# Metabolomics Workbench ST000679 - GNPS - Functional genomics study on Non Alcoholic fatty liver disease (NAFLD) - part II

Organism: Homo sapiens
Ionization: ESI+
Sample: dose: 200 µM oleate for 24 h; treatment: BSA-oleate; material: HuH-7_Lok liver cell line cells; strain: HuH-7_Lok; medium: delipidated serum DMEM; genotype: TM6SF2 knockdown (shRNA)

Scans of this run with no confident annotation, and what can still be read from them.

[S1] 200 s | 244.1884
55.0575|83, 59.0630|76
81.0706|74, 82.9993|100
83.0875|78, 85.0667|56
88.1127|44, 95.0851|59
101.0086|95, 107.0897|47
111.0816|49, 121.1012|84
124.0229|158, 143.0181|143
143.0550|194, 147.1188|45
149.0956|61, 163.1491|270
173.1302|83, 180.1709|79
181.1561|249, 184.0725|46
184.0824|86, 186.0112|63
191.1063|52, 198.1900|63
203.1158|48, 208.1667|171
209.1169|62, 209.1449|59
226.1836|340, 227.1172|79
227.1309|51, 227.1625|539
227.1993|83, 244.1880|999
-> Mass differences fit NH3 to 227.1625, 2 H2O to 208.1667. Small ions: 95.0851 C7H11+, 88.1127 C5H14N+. No formula scored well. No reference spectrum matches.

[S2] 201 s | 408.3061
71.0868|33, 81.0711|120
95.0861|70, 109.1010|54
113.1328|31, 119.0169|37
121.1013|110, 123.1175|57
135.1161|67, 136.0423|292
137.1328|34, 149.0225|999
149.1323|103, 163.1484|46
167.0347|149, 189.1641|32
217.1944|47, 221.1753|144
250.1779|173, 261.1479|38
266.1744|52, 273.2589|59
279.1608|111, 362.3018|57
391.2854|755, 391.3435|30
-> Small ions: 149.1323 C11H17+, 123.1175 C9H15+, 121.1013 C9H13+, 109.1010 C8H13+, 95.0861 C7H11+. No formula scored well. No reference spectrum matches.

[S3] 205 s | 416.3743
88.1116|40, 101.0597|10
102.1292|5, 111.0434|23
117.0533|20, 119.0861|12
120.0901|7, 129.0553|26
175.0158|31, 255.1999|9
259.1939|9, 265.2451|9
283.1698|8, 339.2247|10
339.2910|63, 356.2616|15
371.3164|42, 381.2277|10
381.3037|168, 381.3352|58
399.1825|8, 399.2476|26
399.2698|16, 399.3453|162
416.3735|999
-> Ion formula probably C24H50NO4+. This scan alone may not settle the call.
Peak assignments: m/z 416.3735 C24H50NO4+ precursor | m/z 399.3453 C24H47O4+ loss of NH3 | m/z 381.3352 C24H45O3+ loss of H2O + NH3 | m/z 371.3164 C22H43O4+ loss of C2H7N | m/z 339.2910 C21H39O3+ loss of C3H11NO | m/z 129.0553 C6H9O3+ | m/z 119.0861 C9H11+ | m/z 111.0434 C6H7O2+ | m/z 101.0597 C5H9O2+ | m/z 88.1116 C5H14N+
Possible structures for C24H46O4 [M+NH4]+ (probability): Dilauroyl peroxide, CCCCCCCCCCCC(=O)OOC(=O)CCCCCCCCCCC: 0.28 | 3,3,18,18-tetramethylicosanedioic acid, CC(C)(CCCCCCCCCCCCCCC(C)(C)CC(=O)O)CC(=O)O: 0.09 | 6-octadecoxy-6-oxohexanoic acid, CCCCCCCCCCCCCCCCCCOC(=O)CCCCC(=O)O: 0.05 | 6-(2,15-dimethylhexadecan-8-yloxy)-6-oxohexanoic acid, CC(C)CCCCCCC(CCCCCC(C)C)OC(=O)CCCCC(=O)O: 0.03 | other: 0.55

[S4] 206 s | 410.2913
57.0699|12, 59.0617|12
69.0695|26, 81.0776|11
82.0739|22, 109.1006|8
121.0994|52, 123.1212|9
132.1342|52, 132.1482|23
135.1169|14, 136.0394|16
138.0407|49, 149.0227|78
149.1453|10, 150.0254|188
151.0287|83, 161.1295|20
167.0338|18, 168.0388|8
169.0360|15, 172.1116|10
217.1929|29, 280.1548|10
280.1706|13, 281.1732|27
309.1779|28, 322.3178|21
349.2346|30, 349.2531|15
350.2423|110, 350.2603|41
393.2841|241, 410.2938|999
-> Small ions: 135.1169 C10H15+, 69.0695 C5H9+. No formula scored well. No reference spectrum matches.

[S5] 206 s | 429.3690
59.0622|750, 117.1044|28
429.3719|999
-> Ion formula probably C24H49N2O4+. Another ion of the same compound would help confirm this.

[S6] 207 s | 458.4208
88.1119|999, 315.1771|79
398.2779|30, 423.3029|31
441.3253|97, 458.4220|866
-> Small ions: 88.1119 C5H14N+. Candidate ion formulas, none certain: C27H56NO4+ 0.66. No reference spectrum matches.

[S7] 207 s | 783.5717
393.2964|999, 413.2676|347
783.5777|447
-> C46H80NaO8+; most likely C46H80O8 as [M+Na]+. No structure assigned.
Peak assignments: m/z 783.5777 C46H80NaO8+ precursor | m/z 393.2964 C22H42NaO4+

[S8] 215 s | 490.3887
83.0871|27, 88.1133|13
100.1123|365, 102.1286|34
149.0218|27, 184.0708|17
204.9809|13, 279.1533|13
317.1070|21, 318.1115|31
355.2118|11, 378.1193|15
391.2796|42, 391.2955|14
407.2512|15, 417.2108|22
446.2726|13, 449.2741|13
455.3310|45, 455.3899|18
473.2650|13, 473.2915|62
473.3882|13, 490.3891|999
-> Ion formula probably C30H52NO4+. This scan alone may not settle the call.
Peak assignments: m/z 490.3891 C30H52NO4+ precursor | m/z 102.1286 C6H16N+ | m/z 100.1123 C6H14N+
